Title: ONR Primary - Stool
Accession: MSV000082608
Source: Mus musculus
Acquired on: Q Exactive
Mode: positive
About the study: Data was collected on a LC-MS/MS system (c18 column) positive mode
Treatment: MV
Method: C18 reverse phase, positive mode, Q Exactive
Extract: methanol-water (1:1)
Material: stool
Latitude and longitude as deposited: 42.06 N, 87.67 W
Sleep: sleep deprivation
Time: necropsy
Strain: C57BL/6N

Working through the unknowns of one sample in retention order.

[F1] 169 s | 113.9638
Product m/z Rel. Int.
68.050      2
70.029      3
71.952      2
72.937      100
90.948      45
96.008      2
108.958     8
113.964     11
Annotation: Reads as iron adduct ion (FeC2H4NO+). (p = 0.97)

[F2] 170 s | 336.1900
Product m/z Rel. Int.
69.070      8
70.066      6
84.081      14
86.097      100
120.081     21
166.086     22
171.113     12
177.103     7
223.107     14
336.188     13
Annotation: Tentatively Ile-Gly-Phe, CCC(C)C(N)C(=O)NCC(=O)NC(Cc1ccccc1)C(=O)O or a related isomer (C17H25N3O4, [M+H]+). Likely class: Polypeptides. (p = 0.59).
Assigned peaks: m/z 69.070 C5H9+; m/z 70.066 C4H8N+; m/z 84.081 C5H10N+; m/z 86.097 C5H12N+; m/z 120.081 C8H10N+; m/z 166.086 C9H12NO2+; m/z 171.113 C8H15N2O2+; m/z 177.103 C10H13N2O+; m/z 223.107 C11H15N2O3+; m/z 336.188 precursor
Ranked candidates for C17H25N3O4 [M+H]+: Ile-Gly-Phe, CCC(C)C(N)C(=O)NCC(=O)NC(Cc1ccccc1)C(=O)O 0.59; Leu-Gly-Phe, CC(C)CC(N)C(=O)NCC(=O)NC(Cc1ccccc1)C(=O)O 0.15; not listed 0.26

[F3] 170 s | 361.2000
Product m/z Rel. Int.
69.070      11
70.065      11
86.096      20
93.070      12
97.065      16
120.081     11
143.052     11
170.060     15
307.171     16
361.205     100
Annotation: By mass alone: 120.081 C8H10N+, 97.065 C6H9O+, 93.070 C7H9+, 86.096 C5H12N+, 70.065 C4H8N+, 69.070 C5H9+. Commonly read as 120.081 (phenylalanine immonium), 86.096 (leucine or isoleucine immonium), 70.065 (proline immonium), though other structures fit.

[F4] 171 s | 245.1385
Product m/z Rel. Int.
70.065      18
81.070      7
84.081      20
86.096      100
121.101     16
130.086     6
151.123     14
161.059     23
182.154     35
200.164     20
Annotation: By mass alone: 151.123 C9H15N2+, 121.101 C9H13+, 86.096 C5H12N+, 84.081 C5H10N+, 81.070 C6H9+, 70.065 C4H8N+. Commonly read as 86.096 (leucine or isoleucine immonium), 84.081 (lysine or pipecolate immonium), 70.065 (proline immonium), though other structures fit.

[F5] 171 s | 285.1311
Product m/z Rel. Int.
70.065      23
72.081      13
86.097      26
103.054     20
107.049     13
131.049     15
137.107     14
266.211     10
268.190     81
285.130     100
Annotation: By mass alone: 137.107 C8H13N2+, 107.049 C7H7O+, 103.054 C8H7+, 86.097 C5H12N+, 72.081 C4H10N+, 70.065 C4H8N+. Commonly read as 86.097 (leucine or isoleucine immonium), 70.065 (proline immonium), though other structures fit.

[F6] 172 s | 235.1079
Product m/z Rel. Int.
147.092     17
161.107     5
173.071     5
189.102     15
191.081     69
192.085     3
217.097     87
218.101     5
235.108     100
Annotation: Tentatively 4-(2-hydroxyethyl)-6,7-dimethyl-1H-quinoxaline-2,3-dione, Cc1cc2[nH]c(=O)c(=O)n(CCO)c2cc1C (C12H14N2O3, [M+H]+). (p = 0.56).
Assigned peaks: m/z 147.092 C9H11N2+; m/z 161.107 C10H13N2+; m/z 173.071 C10H9N2O+; m/z 189.102 C11H13N2O+; m/z 191.081 C10H11N2O2+; m/z 217.097 C12H13N2O2+; m/z 235.108 precursor
Ranked candidates for C12H14N2O3 [M+H]+: 4-(2-hydroxyethyl)-6,7-dimethyl-1H-quinoxaline-2,3-dione, Cc1cc2[nH]c(=O)c(=O)n(CCO)c2cc1C 0.56; not listed 0.44

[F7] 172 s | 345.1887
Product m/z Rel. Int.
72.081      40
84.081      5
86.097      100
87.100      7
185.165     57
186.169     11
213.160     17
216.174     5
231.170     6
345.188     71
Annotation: By mass alone: 86.097 C5H12N+, 84.081 C5H10N+, 72.081 C4H10N+. Commonly read as 86.097 (leucine or isoleucine immonium), though other structures fit.

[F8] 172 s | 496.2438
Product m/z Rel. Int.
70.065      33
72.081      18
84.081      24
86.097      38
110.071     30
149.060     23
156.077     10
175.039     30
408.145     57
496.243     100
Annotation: C27H34N3O6+; most likely C27H33N3O6 as [M+H]+. No structure assigned. A better scan would help confirm this. (p = 0.91).
Assigned peaks: m/z 70.065 C4H8N+; m/z 72.081 C4H10N+; m/z 84.081 C5H10N+; m/z 86.097 C5H12N+; m/z 110.071 C5H8N3+; m/z 149.060 C9H9O2+; m/z 156.077 C6H10N3O2+; m/z 175.039 C10H7O3+; m/z 408.145 C23H22NO6+; m/z 496.243 precursor
Ranked candidates for C27H33N3O6 [M+H]+: COc1ccc2cc1Oc1cc(cc(OC)c1O)C=CC(=O)NCCCCNCCCNC(=O)C=C2 0.06; COc1cc2ccc1Oc1cc(cc(OC)c1O)C=CC(=O)NCCCCNCCCNC(=O)C=C2 (in silico) 0.04; COc1c2ccc(c1OC)Oc1cc(ccc1O)C=CC(=O)NCCCNCCCCNC(=O)C=C2 0.03; not listed 0.87

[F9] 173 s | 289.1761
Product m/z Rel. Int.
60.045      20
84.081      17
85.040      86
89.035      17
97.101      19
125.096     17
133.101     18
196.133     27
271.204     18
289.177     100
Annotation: Candidate ion formulas, none certain: C13H25N2O5+ (91% of fragment height). Top candidate: [M+H]+ of C13H24N2O5. Assuming C13H25N2O5+: fragment formulas: 196.133 C11H18NO2+, 133.101 C10H13+, 125.096 C8H13O+, 97.101 C7H13+, 89.035 C2H5N2O2+, 85.040 C3H5N2O+, 84.081 C5H10N+, 60.045 C2H6NO+.

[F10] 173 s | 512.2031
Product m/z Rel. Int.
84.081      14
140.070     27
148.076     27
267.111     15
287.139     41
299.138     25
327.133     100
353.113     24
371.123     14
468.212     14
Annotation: Ion formula probably C26H30N3O8+. (p = 0.75).
Assigned peaks: m/z 84.081 C5H10N+; m/z 140.070 C7H10NO2+; m/z 148.076 C9H10NO+; m/z 267.111 C13H17NO5+•; m/z 287.139 C16H19N2O3+; m/z 299.138 C17H19N2O3+; m/z 327.133 C18H19N2O4+; m/z 353.113 C19H17N2O5+; m/z 371.123 C19H19N2O6+; m/z 468.212 C25H30N3O6+

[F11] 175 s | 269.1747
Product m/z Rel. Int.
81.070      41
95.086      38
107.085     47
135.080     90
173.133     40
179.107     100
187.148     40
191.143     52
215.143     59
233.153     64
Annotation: Losses from the precursor: 2 H2O to 233.153, 3 H2O to 215.143. By mass alone: 135.080 C9H11O+, 107.085 C8H11+, 95.086 C7H11+, 81.070 C6H9+.

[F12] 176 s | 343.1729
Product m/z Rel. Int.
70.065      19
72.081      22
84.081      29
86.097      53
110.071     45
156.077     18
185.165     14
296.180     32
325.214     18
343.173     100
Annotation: By mass alone: 110.071 C5H8N3+, 86.097 C5H12N+, 84.081 C5H10N+, 72.081 C4H10N+, 70.065 C4H8N+. Commonly read as 110.071 (histidine immonium), 86.097 (leucine or isoleucine immonium), 84.081 (lysine or pipecolate immonium), though other structures fit.

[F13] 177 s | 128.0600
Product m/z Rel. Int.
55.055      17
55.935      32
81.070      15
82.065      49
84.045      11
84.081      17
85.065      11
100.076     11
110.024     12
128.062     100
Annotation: By mass alone: 84.045 C4H6NO+, 82.065 C5H8N+, 55.055 C4H7+. Commonly read as 84.045 (glutamate or glutamine fragment), though other structures fit.

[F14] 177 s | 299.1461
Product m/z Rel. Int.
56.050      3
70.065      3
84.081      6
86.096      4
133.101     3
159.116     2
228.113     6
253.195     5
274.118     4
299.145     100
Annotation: By mass alone: 159.116 C12H15+, 133.101 C10H13+, 86.096 C5H12N+, 84.081 C5H10N+, 70.065 C4H8N+, 56.050 C3H6N+. Commonly read as 86.096 (leucine or isoleucine immonium), 84.081 (lysine or pipecolate immonium), 70.065 (proline immonium), though other structures fit.

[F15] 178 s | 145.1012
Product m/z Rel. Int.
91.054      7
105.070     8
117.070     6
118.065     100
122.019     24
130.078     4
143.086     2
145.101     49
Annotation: Ion formula C11H13+; adduct and structure open. A better scan would help confirm this. Much of the strong signal is not assigned to this ion.

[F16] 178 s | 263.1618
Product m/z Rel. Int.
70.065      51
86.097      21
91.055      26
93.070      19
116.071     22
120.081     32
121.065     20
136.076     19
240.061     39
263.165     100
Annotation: By mass alone: 116.071 C5H10NO2+, 93.070 C7H9+, 86.097 C5H12N+, 70.065 C4H8N+. Commonly read as 86.097 (leucine or isoleucine immonium), 70.065 (proline immonium), though other structures fit.

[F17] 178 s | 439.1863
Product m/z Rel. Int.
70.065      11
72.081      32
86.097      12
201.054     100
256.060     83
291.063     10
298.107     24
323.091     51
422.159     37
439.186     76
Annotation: C24H27N2O6+; most likely C24H26N2O6 as [M+H]+. No structure assigned. (p = 0.87).
Assigned peaks: m/z 70.065 C4H8N+; m/z 72.081 C4H10N+; m/z 86.097 C5H12N+; m/z 201.054 C12H9O3+; m/z 256.060 C14H10NO4+; m/z 298.107 C17H16NO4+; m/z 323.091 C19H15O5+; m/z 422.159 C24H24NO6+; m/z 439.186 precursor

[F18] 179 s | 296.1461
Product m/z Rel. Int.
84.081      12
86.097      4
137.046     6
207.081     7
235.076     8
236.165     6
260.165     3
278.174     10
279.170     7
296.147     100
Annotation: Ion formula probably C19H22NS+. A better scan would help confirm this.

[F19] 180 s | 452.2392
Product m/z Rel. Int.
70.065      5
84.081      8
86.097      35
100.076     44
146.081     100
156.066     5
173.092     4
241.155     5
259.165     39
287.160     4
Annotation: C22H34N3O7+; most likely C22H33N3O7 as [M+H]+. No structure assigned. Likely class: Carboxylic acids and derivatives. (p = 0.90).
Assigned peaks: m/z 70.065 C4H8N+; m/z 84.081 C5H10N+; m/z 86.097 C5H12N+; m/z 100.076 C5H10NO+; m/z 146.081 C6H12NO3+; m/z 156.066 C7H10NO3+; m/z 173.092 C7H13N2O3+; m/z 241.155 C12H21N2O3+; m/z 259.165 C12H23N2O4+; m/z 287.160 C13H23N2O5+

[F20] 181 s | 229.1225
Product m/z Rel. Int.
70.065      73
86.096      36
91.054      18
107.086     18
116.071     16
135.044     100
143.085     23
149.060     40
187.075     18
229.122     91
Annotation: Losses from the precursor: C3H6 to 187.075. By mass alone: 143.085 C11H11+, 107.086 C8H11+, 91.054 C7H7+, 86.096 C5H12N+, 70.065 C4H8N+. Commonly read as 91.054 (benzyl or tropylium), 86.096 (leucine or isoleucine immonium), 70.065 (proline immonium), though other structures fit.

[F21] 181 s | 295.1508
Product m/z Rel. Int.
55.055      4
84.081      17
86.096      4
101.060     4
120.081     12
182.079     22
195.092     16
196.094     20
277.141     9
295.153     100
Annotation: Losses from the precursor: H2O to 277.141. By mass alone: 101.060 C5H9O2+, 86.096 C5H12N+, 84.081 C5H10N+, 55.055 C4H7+. Commonly read as 86.096 (leucine or isoleucine immonium), 84.081 (lysine or pipecolate immonium), though other structures fit.

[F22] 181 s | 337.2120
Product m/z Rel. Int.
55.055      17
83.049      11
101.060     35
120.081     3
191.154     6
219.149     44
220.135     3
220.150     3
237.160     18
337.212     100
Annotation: Ion formula probably C18H29N2O4+. A better scan would help confirm this. (p = 0.72).
Assigned peaks: m/z 55.055 C4H7+; m/z 83.049 C5H7O+; m/z 101.060 C5H9O2+; m/z 120.081 C8H10N+; m/z 191.154 C12H19N2+; m/z 219.149 C13H19N2O+; m/z 237.160 C13H21N2O2+; m/z 337.212 precursor

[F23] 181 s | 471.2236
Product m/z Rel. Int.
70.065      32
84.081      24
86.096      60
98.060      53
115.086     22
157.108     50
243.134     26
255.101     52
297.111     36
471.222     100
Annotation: Candidate ion formulas, none certain: C24H31N4O6+ (100% of fragment height). By mass alone: 157.108 C6H13N4O+, 115.086 C5H11N2O+, 98.060 C5H8NO+, 86.096 C5H12N+, 84.081 C5H10N+, 70.065 C4H8N+. Commonly read as 86.096 (leucine or isoleucine immonium), 84.081 (lysine or pipecolate immonium), 70.065 (proline immonium), though other structures fit.

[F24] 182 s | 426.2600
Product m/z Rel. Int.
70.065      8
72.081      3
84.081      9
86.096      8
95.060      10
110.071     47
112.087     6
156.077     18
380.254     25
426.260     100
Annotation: Candidate ion formulas, none certain: C21H36N3O6+ (85% of fragment height). Top candidate: [M+H]+ of C21H35N3O6. Assuming C21H36N3O6+: fragment formulas: 380.254 C20H34N3O4+, 156.077 C6H10N3O2+, 112.087 C5H10N3+, 110.071 C5H8N3+, 95.060 C5H7N2+, 86.096 C5H12N+, 84.081 C5H10N+, 72.081 C4H10N+, 70.065 C4H8N+. Losses from the precursor: CH2O2 to 380.254.

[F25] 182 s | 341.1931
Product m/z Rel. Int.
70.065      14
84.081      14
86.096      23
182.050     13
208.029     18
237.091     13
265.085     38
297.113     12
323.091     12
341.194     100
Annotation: By mass alone: 86.096 C5H12N+, 84.081 C5H10N+, 70.065 C4H8N+. Commonly read as 86.096 (leucine or isoleucine immonium), 84.081 (lysine or pipecolate immonium), 70.065 (proline immonium), though other structures fit.

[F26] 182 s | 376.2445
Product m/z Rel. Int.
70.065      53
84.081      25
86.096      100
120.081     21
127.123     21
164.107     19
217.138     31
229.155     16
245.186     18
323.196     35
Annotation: Candidate ion formulas, none certain: C17H34N3O6+ (83% of fragment height). By mass alone: 164.107 C10H14NO+, 127.123 C7H15N2+, 120.081 C8H10N+, 86.096 C5H12N+, 84.081 C5H10N+, 70.065 C4H8N+. Commonly read as 120.081 (phenylalanine immonium), 86.096 (leucine or isoleucine immonium), 84.081 (lysine or pipecolate immonium), though other structures fit.

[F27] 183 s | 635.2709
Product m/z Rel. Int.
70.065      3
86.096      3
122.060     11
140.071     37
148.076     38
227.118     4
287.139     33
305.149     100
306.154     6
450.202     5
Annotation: By mass alone: 140.071 C7H10NO2+, 122.060 C7H8NO+.

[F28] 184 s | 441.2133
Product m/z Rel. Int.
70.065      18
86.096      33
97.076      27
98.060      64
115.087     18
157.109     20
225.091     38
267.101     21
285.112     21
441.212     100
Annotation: C23H29N4O5+; most likely C23H28N4O5 as [M+H]+. No structure assigned. (p = 0.76).
Assigned peaks: m/z 70.065 C4H8N+; m/z 86.096 C5H12N+; m/z 97.076 C5H9N2+; m/z 98.060 C5H8NO+; m/z 115.087 C5H11N2O+; m/z 157.109 C6H13N4O+; m/z 225.091 C15H13O2+; m/z 267.101 C17H15O3+; m/z 285.112 C17H17O4+; m/z 441.212 precursor
Ranked candidates for C23H28N4O5 [M+H]+: N=C(N)NCCCCNC(=O)C1c2cc(CCC(=O)O)ccc2OC1c1ccc(O)cc1 (in silico) 0.13; N=C(N)NCCCCNC(=O)C1C(c2ccc(O)cc2)C(C(=O)O)C1c1ccc(O)cc1 (in silico) 0.03; not listed 0.84

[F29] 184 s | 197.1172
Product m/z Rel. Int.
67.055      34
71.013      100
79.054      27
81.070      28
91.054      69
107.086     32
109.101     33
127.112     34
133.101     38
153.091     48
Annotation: Losses from the precursor: CH2O2 + H2O to 133.101. By mass alone: 133.101 C10H13+, 109.101 C8H13+, 107.086 C8H11+, 91.054 C7H7+, 81.070 C6H9+, 79.054 C6H7+, 71.013 C3H3O2+, 67.055 C5H7+. Commonly read as 91.054 (benzyl or tropylium), though other structures fit.

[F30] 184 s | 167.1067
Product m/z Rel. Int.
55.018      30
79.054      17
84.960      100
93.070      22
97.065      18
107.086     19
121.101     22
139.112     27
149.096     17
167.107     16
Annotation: Losses from the precursor: H2O to 149.096, CO to 139.112, CH2O2 to 121.101, C2H4O2 to 107.086. By mass alone: 149.096 C10H13O+, 139.112 C9H15O+, 121.101 C9H13+, 107.086 C8H11+, 97.065 C6H9O+, 93.070 C7H9+, 79.054 C6H7+, 55.018 C3H3O+.

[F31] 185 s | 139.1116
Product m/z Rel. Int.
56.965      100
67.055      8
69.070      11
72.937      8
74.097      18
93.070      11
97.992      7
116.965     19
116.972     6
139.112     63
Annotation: Ion formula C9H15O+; adduct and structure open. Much of the strong signal is not assigned to this ion.

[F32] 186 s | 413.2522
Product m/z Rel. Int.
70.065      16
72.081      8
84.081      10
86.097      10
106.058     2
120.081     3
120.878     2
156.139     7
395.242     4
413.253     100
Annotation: Candidate ion formulas, none certain: C21H34N4NaO3+ (78% of fragment height). Losses from the precursor: H2O to 395.242. By mass alone: 156.139 C9H18NO+, 120.081 C8H10N+, 86.097 C5H12N+, 84.081 C5H10N+, 72.081 C4H10N+, 70.065 C4H8N+. Commonly read as 120.081 (phenylalanine immonium), 86.097 (leucine or isoleucine immonium), 84.081 (lysine or pipecolate immonium), though other structures fit.

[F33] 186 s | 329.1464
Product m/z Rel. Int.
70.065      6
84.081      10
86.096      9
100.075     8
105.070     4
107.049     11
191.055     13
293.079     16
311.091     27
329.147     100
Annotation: Ion formula probably C16H22N2NaO4+. Another ion of the same compound would help confirm this. (p = 0.65).
Assigned peaks: m/z 70.065 C4H8N+; m/z 84.081 C5H10N+; m/z 86.096 C5H12N+; m/z 100.075 C5H10NO+; m/z 105.070 C8H9+; m/z 107.049 C7H7O+; m/z 191.055 C8H10NNaO3+•; m/z 329.147 precursor

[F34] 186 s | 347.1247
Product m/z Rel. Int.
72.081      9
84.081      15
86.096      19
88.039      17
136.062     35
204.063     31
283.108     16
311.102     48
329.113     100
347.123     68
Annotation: Losses from the precursor: CH2O2 + H2O to 283.108. By mass alone: 136.062 C5H6N5+, 88.039 C3H6NO2+, 86.096 C5H12N+, 84.081 C5H10N+, 72.081 C4H10N+. Commonly read as 136.062 (protonated adenine), 86.096 (leucine or isoleucine immonium), though other structures fit.
